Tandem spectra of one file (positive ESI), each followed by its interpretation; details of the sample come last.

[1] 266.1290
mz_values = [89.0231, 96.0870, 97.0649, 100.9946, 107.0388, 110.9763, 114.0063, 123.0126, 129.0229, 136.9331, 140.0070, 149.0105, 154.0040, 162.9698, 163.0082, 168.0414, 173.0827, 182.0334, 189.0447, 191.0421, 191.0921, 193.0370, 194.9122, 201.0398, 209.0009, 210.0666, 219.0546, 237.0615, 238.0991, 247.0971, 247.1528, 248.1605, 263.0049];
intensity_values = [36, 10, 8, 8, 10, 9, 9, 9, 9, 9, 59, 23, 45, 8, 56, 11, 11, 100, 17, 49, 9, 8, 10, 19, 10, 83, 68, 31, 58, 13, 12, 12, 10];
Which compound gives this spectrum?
Neutral losses: C4H8 to 210.0666. Fragments with one fitting formula: 97.0649 C6H9O+. RT = 282 s

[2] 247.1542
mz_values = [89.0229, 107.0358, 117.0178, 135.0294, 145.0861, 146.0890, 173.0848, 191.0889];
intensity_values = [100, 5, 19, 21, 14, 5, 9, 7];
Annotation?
Tentative composition C12H23O5+. This scan alone may not settle the call. Confidence 0.69. RT = 283 s.
Possible structures for C12H22O5 [M+H]+ (probability): butyl 2-(2-butoxy-2-oxoethoxy)acetate, CCCCOC(=O)COCC(=O)OCCCC: 0.21 | dibutyl (s)-malate, CCCCOC(=O)CC(O)C(=O)OCCCC: 0.06 | not listed: 0.73
Annotated peaks: 89.0229: C3H5O3+ | 117.0178: C4H5O4+ | 135.0294: C4H7O5+ | 145.0861: C7H13O3+

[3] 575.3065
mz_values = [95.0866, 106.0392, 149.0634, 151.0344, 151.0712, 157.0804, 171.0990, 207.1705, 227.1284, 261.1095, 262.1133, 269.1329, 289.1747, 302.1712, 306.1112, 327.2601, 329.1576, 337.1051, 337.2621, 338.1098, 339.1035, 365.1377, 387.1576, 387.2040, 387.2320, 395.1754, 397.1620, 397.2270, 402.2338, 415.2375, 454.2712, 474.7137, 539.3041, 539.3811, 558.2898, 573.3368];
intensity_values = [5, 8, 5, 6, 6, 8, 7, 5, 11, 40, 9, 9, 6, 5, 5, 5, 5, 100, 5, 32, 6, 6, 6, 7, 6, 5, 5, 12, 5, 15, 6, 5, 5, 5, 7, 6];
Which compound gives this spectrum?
Tentative composition C28H47O12+. This scan alone may not settle the call. Some main peaks are unassigned, so the spectrum may be mixed. RT = 285 s

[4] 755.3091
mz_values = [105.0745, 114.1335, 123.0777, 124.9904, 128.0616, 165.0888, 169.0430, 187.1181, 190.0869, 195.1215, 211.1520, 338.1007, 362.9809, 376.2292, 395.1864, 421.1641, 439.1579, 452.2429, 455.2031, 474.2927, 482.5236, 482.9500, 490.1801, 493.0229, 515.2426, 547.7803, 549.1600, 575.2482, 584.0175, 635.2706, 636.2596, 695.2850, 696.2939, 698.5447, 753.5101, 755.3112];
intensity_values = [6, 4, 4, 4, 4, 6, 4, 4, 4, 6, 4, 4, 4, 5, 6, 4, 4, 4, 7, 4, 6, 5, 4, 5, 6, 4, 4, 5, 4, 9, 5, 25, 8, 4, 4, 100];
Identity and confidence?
Tentative composition C34H52NaO17+. Confidence 0.84. RT = 285 s.
Annotated peaks: 123.0777: C6H12NaO+ | 128.0616: C10H8+• | 165.0888: C8H14NaO2+ | 195.1215: C8H19O5+ | 338.1007: C16H18O8+• | 455.2031: C24H32NaO7+ | 474.2927: C26H43NaO6+• | 490.1801: C23H31NaO10+• | 515.2426: C23H40NaO11+ | 549.1600: C24H30NaO13+ | 575.2482: C28H40NaO11+ | 635.2706: C32H43O13+ | 695.2850: C32H48NaO15+ | 755.3112: precursor

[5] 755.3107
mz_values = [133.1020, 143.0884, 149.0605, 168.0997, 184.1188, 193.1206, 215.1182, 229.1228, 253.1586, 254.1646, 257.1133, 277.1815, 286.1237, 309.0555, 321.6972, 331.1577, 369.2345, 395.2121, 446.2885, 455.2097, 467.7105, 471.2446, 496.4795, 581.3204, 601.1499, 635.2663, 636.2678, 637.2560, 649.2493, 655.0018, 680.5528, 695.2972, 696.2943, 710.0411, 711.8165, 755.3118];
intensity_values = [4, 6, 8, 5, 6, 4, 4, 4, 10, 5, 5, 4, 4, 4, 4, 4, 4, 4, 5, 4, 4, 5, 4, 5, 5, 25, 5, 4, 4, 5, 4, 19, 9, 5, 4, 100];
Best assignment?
Ion formula C34H52NaO17+; adduct and structure open. This scan alone may not settle the call. RT = 286 s

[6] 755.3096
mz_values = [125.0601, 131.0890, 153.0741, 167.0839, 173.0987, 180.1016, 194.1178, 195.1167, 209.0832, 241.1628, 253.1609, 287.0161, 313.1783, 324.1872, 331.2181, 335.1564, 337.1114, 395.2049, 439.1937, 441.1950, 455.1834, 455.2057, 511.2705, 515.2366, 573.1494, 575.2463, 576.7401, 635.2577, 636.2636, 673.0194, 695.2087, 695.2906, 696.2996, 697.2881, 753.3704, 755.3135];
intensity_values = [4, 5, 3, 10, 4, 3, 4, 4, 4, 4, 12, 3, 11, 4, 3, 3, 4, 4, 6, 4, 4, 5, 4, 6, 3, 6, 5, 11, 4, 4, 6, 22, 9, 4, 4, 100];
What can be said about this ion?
Ion formula C34H52NaO17+; adduct and structure open. This scan alone may not settle the call. RT = 287 s

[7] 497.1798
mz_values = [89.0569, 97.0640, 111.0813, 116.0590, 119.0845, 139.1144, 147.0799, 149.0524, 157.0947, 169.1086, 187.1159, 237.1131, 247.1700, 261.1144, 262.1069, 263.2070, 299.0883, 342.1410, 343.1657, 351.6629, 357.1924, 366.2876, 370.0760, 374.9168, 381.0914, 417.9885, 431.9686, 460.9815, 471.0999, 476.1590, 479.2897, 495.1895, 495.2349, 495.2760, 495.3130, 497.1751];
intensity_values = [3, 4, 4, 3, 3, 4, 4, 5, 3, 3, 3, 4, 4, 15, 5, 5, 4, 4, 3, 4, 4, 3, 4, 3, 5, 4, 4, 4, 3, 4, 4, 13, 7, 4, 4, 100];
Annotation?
Tentative composition C25H30NaO9+. This scan alone may not settle the call. RT = 290 s

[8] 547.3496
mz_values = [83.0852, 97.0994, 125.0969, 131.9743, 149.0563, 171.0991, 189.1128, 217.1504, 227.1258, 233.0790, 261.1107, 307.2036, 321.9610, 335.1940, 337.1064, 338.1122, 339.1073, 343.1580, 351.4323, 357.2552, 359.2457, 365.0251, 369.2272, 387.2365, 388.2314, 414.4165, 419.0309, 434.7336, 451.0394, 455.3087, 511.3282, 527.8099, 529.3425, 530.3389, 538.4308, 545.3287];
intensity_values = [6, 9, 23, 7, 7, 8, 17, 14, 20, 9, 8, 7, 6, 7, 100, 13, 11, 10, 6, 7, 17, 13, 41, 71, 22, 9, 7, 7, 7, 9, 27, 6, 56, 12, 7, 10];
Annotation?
Tentative composition C28H51O10+. This scan alone may not settle the call. RT = 294 s

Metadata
Organism: Homo sapiens
Mass spectrometer: maXis
Run details: material: feces
Project: Danone fermentation study
